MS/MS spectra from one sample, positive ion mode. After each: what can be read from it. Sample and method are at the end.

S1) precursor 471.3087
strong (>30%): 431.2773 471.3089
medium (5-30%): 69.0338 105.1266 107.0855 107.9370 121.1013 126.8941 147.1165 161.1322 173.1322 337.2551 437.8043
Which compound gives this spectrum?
Best ion formula, uncertain: C29H43O5+. A better scan would help confirm this. Retention time: 4.5 min.

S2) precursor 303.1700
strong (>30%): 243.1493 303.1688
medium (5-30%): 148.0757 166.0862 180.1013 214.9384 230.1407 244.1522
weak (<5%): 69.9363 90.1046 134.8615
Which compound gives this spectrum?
[M+H]+ of C17H22N2O3; a weak lead is CCC1=C(C)C(=O)NC1=Cc1[nH]c(C)c(CCC(=O)O)c1C or something close to it. Likely class: Tetrapyrroles and derivatives. Retention time: 4.5 min.
Peaks: m/z 148.0757 C9H10NO+; m/z 166.0862 C9H12NO2+; m/z 180.1013 C10H14NO2+; m/z 243.1493 C15H19N2O+ (loss of C2H4O2); m/z 303.1688 precursor
Structure candidates for C17H22N2O3 [M+H]+, most likely first: CCC1=C(C)C(=O)NC1=Cc1[nH]c(C)c(CCC(=O)O)c1C (0.29); CCC1=C(CC)C(=Cc2[nH]cc(CCC(=O)O)c2C)NC1=O (0.05); CCC1=C(C)C(=O)NC1=Cc1cc(C)c(CCCC(=O)O)[nH]1 (0.04); not listed (0.62)

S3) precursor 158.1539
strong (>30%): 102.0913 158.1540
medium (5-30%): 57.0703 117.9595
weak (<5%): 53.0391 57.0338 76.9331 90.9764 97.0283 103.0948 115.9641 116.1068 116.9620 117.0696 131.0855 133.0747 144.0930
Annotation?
Likely formula C9H19NO ([M+H]+, ion C9H20NO+). A better scan would help confirm this. Retention time: 4.6 min.
Peaks: m/z 57.0703 C4H9+; m/z 102.0913 C5H12NO+ (loss of C4H8); m/z 158.1540 precursor

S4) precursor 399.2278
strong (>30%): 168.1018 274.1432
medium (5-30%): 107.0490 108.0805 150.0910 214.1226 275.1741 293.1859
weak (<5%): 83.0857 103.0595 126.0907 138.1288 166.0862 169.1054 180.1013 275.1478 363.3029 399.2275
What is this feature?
Likely formula C23H30N2O4 ([M+H]+, ion C23H31N2O4+). Retention time: 4.6 min.
Peaks: m/z 107.0490 C7H7O+; m/z 108.0805 C7H10N+; m/z 150.0910 C9H12NO+; m/z 168.1018 C9H14NO2+; m/z 180.1013 C10H14NO2+; m/z 214.1226 C14H16NO+; m/z 274.1432 C16H20NO3+; m/z 293.1859 C16H25N2O3+; m/z 399.2275 precursor

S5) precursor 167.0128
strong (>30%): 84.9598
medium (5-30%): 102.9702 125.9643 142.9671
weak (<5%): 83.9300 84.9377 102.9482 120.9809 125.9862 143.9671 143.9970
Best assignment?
Reads as inorganic or metal-containing ion. Retention time: 4.7 min.

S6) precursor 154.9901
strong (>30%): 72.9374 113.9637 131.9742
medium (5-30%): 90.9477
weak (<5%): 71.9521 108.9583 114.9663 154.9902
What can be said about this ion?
Reads as inorganic or metal-containing ion. Retention time: 4.7 min.

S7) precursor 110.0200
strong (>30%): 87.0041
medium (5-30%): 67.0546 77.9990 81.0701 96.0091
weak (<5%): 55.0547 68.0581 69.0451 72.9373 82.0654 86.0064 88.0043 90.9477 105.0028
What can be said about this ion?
Not annotated. Retention time: 4.8 min.

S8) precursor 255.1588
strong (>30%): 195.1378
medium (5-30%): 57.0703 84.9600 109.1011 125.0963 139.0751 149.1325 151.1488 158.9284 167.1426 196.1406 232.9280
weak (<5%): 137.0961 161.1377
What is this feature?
Likely formula C14H22O4 ([M+H]+, ion C14H23O4+). Retention time: 4.8 min.
Peaks: m/z 57.0703 C4H9+; m/z 109.1011 C8H13+; m/z 125.0963 C8H13O+; m/z 137.0961 C9H13O+; m/z 139.0751 C8H11O2+; m/z 149.1325 C11H17+; m/z 151.1488 C11H19+; m/z 167.1426 C11H19O+ (loss of C3H4O3); m/z 195.1378 C12H19O2+ (loss of C2H4O2)

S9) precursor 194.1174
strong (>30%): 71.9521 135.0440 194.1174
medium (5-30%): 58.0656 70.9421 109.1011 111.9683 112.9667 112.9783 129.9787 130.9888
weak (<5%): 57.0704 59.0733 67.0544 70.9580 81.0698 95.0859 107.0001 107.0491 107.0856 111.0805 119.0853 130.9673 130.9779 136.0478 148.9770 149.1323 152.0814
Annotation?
Likely formula C11H16NO2 ([M]+, ion C11H16NO2+). Retention time: 4.8 min.

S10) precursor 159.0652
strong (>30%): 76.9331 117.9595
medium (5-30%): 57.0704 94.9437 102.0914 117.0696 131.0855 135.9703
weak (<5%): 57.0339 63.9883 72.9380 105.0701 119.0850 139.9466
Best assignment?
Reads as inorganic or metal-containing ion. A better scan would help confirm this. Retention time: 5.0 min.

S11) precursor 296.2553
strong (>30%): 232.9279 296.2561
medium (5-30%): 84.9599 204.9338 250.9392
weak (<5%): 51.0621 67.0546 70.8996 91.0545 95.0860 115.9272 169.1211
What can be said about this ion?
Reads as inorganic or metal-containing ion. Retention time: 5.0 min.

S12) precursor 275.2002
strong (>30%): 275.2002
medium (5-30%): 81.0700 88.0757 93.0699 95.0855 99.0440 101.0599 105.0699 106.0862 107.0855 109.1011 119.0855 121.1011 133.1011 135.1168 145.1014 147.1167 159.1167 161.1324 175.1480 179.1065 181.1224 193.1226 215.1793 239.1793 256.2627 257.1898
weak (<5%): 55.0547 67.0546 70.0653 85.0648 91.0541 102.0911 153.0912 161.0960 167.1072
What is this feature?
Precursor loses H2O to 257.1898, 2 H2O to 239.1793, C2H4O2 to 215.1793. Small ions: 167.1072 C10H15O2+, 161.1324 C12H17+, 159.1167 C12H15+, 147.1167 C11H15+, 145.1014 C11H13+, 135.1168 C10H15+, 133.1011 C10H13+, 121.1011 C9H13+, 119.0855 C9H11+, 109.1011 C8H13+, 107.0855 C8H11+, 105.0699 C8H9+, 101.0599 C5H9O2+, 99.0440 C5H7O2+, 95.0855 C7H11+, 93.0699 C7H9+, 91.0541 C7H7+, 85.0648 C5H9O+, 81.0700 C6H9+, 70.0653 C4H8N+, 67.0546 C5H7+, 55.0547 C4H7+. Possible markers: 91.0541 (benzyl or tropylium), 70.0653 (proline immonium). Retention time: 5.1 min.

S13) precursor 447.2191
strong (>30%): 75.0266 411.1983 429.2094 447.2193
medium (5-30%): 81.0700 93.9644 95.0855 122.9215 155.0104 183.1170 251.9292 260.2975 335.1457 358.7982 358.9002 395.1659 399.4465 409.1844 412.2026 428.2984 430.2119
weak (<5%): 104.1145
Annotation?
Candidate ion formulas, none certain: C25H35O5S+ (57% of fragment height). Assuming C25H35O5S+: main product ions: 429.2094 C25H33O4S+, 411.1983 C25H31O3S+, 395.1659 C24H27O3S+, 335.1457 C22H23OS+, 183.1170 C14H15+, 95.0855 C7H11+, 81.0700 C6H9+, 75.0266 C3H7S+. Precursor loses H2O to 429.2094, 2 H2O to 411.1983. Retention time: 5.1 min.

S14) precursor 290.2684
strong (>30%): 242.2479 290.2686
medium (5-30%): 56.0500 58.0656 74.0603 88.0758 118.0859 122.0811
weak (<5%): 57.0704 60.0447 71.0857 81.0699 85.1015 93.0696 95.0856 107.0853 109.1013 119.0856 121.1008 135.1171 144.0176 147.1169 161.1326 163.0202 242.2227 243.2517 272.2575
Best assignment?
Likely formula C16H35NO3 ([M+H]+, ion C16H36NO3+). Likely class: Organonitrogen compounds. Retention time: 5.1 min.
Peaks: m/z 56.0500 C3H6N+; m/z 57.0704 C4H9+; m/z 58.0656 C3H8N+; m/z 71.0857 C5H11+; m/z 74.0603 C3H8NO+; m/z 88.0758 C4H10NO+; m/z 118.0859 C5H12NO2+; m/z 122.0811 C4H12NO3+; m/z 147.1169 C11H15+; m/z 242.2479 C15H32NO+ (loss of CH4O2); m/z 272.2575 C16H34NO2+ (loss of H2O); m/z 290.2686 precursor
Structure candidates for C16H35NO3 [M+H]+, most likely first: N,N-bis(2-hydroxyethyl)dodecan-1-amine oxide, CCCCCCCCCCCC[N+]([O-])(CCO)CCO (0.49); not listed (0.51)

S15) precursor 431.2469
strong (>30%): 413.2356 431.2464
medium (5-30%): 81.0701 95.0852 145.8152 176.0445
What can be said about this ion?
Precursor loses H2O to 413.2356. Small ions: 95.0852 C7H11+, 81.0701 C6H9+. Retention time: 5.1 min.

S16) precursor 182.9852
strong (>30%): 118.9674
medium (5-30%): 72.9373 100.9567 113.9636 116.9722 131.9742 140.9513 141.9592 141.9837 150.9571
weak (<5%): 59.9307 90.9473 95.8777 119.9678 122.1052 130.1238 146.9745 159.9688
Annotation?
Reads as inorganic or metal-containing ion. Retention time: 5.2 min.

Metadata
Organism: Rattus norvegicus
Mass spectrometer: Q Exactive
Preparation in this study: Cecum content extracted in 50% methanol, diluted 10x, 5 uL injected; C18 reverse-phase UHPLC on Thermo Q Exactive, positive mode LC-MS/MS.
Extract: 50% MeOH
Method: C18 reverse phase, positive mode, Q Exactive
Setting: site NY
Material: cecum
Title: CMI - SEED - Cecum Metabolomics
